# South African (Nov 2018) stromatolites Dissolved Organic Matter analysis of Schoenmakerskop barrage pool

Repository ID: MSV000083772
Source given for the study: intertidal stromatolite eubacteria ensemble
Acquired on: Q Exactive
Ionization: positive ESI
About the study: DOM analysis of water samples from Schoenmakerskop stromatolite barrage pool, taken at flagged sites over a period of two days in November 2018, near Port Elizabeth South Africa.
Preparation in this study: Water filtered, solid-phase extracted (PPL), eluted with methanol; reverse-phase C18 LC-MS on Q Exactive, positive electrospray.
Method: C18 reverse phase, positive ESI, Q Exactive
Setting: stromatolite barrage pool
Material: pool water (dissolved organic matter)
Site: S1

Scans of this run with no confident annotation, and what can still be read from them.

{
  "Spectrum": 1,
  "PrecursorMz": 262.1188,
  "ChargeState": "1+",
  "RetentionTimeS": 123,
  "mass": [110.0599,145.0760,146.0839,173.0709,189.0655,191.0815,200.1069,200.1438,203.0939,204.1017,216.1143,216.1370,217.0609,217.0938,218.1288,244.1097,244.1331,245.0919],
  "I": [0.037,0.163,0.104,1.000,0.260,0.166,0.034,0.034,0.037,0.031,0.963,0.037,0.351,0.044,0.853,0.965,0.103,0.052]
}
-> Ion C13H16N3O3+, likely [M+H]+ of C13H15N3O3; structure open.
Peaks: 145.0760: C9H9N2+; 146.0839: C9H10N2+•; 173.0709: C10H9N2O+; 189.0655: C10H9N2O2+; 191.0815: C10H11N2O2+; 217.0609: C11H9N2O3+; 218.1288: C12H16N3O+; 245.0919: C13H13N2O3+

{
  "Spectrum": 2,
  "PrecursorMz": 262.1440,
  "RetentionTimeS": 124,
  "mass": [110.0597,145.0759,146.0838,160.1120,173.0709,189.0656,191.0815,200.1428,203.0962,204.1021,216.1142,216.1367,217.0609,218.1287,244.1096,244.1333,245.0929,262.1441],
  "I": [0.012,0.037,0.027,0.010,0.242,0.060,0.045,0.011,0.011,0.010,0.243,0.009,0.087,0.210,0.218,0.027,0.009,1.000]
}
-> Ion formula probably C15H20NO3+.

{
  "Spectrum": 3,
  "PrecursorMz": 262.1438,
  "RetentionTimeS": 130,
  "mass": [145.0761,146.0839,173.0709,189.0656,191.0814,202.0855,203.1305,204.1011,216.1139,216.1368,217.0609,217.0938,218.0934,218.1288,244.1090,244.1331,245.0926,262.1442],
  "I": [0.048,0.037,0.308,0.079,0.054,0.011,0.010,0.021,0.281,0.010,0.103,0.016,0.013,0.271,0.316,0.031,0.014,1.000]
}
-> Ion formula probably C15H20NO3+.

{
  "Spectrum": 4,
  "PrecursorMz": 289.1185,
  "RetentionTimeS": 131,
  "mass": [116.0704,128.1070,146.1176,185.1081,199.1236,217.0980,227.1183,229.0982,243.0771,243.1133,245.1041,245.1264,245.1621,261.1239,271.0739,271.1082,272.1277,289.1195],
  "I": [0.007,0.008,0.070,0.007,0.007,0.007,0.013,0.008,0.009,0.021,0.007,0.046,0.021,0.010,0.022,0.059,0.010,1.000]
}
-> Ion C15H17N2O4+, likely [M+H]+ of C15H16N2O4; structure open.

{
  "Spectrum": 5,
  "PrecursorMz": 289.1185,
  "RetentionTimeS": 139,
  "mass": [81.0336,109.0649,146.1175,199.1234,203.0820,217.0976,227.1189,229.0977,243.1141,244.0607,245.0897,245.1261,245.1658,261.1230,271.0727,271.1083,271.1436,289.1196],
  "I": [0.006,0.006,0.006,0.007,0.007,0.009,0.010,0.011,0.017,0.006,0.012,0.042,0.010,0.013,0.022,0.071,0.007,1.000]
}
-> Ion C15H17N2O4+, likely [M+H]+ of C15H16N2O4; structure open.
Chance of each structure for C15H16N2O4 [M+H]+: Apaziquone, Cn1c(C=CCO)c(CO)c2c1C(=O)C=C(N1CC1)C2=O, p=0.27; CC1=NC(=Cc2[nH]c(C)c(C(=O)O)c2C)C(C)=C1C(=O)O, p=0.04; other, p=0.69
Peaks: 81.0336: C5H5O+; 109.0649: C7H9O+; 199.1234: C13H15N2+; 203.0820: C11H11N2O2+; 217.0976: C12H13N2O2+; 227.1189: C14H15N2O+; 229.0977: C13H13N2O2+; 244.0607: C13H10NO4+; 261.1230: C14H17N2O3+; 271.1083: C15H15N2O3+; 289.1196: C15H17N2O4+ (precursor)

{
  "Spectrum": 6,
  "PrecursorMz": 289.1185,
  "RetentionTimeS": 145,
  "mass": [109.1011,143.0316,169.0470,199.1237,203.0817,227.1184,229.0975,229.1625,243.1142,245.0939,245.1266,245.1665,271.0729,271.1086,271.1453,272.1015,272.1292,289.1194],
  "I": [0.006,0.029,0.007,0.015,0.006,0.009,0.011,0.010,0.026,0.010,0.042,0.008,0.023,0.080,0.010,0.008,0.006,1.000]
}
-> The ion is C15H17N2O4+. This scan alone may not settle the call.

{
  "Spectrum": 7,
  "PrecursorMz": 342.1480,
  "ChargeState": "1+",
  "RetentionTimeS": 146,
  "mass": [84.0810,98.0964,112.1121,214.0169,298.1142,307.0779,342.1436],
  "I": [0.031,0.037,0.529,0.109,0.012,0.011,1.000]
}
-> Fragments with one fitting formula: 112.1121 C7H14N+, 98.0964 C6H12N+, 84.0810 C5H10N+. Candidate ion formulas, none certain: C15H24N3O4S+ (62% of fragment height); C23H20NO2+ (50% of fragment height). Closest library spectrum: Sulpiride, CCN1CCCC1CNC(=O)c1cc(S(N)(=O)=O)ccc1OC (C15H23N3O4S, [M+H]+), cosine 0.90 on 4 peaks; too weak to name it. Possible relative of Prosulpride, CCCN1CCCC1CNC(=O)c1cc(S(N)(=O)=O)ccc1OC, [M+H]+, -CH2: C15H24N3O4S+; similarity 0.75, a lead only.

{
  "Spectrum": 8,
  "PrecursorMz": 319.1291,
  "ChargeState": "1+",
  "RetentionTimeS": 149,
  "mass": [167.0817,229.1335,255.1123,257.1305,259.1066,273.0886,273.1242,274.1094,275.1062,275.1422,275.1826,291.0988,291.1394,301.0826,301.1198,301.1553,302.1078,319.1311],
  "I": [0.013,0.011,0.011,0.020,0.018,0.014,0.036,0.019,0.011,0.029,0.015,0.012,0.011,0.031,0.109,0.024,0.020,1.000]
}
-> Losses from the precursor: CH2O2 to 273.1242, C2H4O2 to 259.1066, CH2O2 + H2O to 255.1123. Fragments with one fitting formula: 167.0817 C8H11N2O2+. Formula: undetermined. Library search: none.

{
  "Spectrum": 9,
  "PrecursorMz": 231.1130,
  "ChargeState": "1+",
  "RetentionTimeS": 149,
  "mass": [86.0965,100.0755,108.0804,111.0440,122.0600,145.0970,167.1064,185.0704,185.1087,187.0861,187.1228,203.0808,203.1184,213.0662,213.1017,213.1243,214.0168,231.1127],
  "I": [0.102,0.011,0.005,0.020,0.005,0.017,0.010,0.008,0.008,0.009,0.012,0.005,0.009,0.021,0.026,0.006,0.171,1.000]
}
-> Ion formula probably C13H15N2O2+.

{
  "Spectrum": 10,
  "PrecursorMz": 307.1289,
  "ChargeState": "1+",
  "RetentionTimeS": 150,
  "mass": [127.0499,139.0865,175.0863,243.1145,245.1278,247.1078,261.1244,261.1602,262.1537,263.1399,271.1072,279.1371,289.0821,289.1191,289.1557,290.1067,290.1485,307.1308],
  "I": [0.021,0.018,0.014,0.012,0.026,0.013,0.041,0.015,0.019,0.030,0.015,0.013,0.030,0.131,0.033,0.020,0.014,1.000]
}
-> Losses from the precursor: H2O to 289.1191, 2 H2O to 271.1072, CO2 to 263.1399, CH2O2 to 261.1244. Candidate ion formulas, none certain: C15H19N2O5+ (59% of fragment height). Top candidate: [M+H]+ of C15H18N2O5. If C15H19N2O5+: fragment formulas: 289.1191 C15H17N2O4+, 271.1072 C15H15N2O3+, 263.1399 C14H19N2O3+, 261.1244 C14H17N2O3+, 247.1078 C13H15N2O3+, 245.1278 C14H17N2O2+, 175.0863 C10H11N2O+, 139.0865 C7H11N2O+, 127.0499 C5H7N2O2+. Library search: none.

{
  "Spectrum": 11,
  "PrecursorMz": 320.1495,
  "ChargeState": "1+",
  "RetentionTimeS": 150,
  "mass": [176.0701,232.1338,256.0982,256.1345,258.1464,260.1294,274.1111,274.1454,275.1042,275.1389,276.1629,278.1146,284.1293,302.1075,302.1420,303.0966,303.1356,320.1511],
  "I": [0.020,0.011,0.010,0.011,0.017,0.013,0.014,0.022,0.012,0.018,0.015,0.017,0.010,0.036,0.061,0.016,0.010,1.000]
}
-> Ion C17H22NO5+, likely [M+H]+ of C17H21NO5; structure open.

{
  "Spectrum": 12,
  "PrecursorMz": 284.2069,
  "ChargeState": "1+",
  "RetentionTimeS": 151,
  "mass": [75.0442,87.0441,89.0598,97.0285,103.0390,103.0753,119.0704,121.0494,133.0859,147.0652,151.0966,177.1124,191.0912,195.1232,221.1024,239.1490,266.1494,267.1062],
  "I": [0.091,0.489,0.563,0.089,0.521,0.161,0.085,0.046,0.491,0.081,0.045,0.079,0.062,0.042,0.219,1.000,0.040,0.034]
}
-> Ion C12H30NO6+, likely [M+NH4]+ of C12H26O6; structure open.
Peaks: 75.0442: C3H7O2+; 87.0441: C4H7O2+; 89.0598: C4H9O2+; 97.0285: C5H5O2+; 103.0390: C4H7O3+; 103.0753: C5H11O2+; 119.0704: C5H11O3+; 121.0494: C4H9O4+; 133.0859: C6H13O3+; 147.0652: C6H11O4+; 151.0966: C6H15O4+; 195.1232: C8H19O5+; 239.1490: C10H23O6+

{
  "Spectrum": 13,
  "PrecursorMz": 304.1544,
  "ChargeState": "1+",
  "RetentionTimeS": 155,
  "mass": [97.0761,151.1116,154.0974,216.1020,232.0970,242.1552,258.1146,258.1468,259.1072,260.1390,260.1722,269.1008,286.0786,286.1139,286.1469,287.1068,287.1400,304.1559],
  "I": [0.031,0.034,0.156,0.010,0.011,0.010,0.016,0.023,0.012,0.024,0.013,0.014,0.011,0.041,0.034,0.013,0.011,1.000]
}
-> Fragments with one fitting formula: 154.0974 C7H12N3O+, 151.1116 C10H15O+, 97.0761 C5H9N2+. Formula: undetermined. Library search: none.

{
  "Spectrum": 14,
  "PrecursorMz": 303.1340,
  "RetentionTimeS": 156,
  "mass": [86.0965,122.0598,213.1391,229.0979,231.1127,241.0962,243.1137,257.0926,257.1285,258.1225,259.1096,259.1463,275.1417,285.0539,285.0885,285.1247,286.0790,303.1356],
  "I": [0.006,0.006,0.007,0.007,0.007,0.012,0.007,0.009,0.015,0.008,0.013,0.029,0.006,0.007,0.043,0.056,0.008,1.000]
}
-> The ion is C16H19N2O4+.

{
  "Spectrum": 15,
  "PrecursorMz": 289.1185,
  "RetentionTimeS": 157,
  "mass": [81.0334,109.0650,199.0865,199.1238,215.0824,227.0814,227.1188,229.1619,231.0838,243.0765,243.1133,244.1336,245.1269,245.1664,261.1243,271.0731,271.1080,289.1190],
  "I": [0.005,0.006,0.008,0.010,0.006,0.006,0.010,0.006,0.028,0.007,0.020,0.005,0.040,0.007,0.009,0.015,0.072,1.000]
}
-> Ion C15H17N2O4+, likely [M+H]+ of C15H16N2O4; structure open.
Chance of each structure for C15H16N2O4 [M+H]+: Apaziquone, Cn1c(C=CCO)c(CO)c2c1C(=O)C=C(N1CC1)C2=O, p=0.27; CC1=NC(=Cc2[nH]c(C)c(C(=O)O)c2C)C(C)=C1C(=O)O, p=0.04; other, p=0.69
Peaks: 81.0334: C5H5O+; 109.0650: C7H9O+; 199.0865: C12H11N2O+; 199.1238: C13H15N2+; 215.0824: C12H11N2O2+; 227.0814: C13H11N2O2+; 227.1188: C14H15N2O+; 243.0765: C13H11N2O3+; 243.1133: C14H15N2O2+; 261.1243: C14H17N2O3+; 271.1080: C15H15N2O3+; 289.1190: C15H17N2O4+ (precursor)
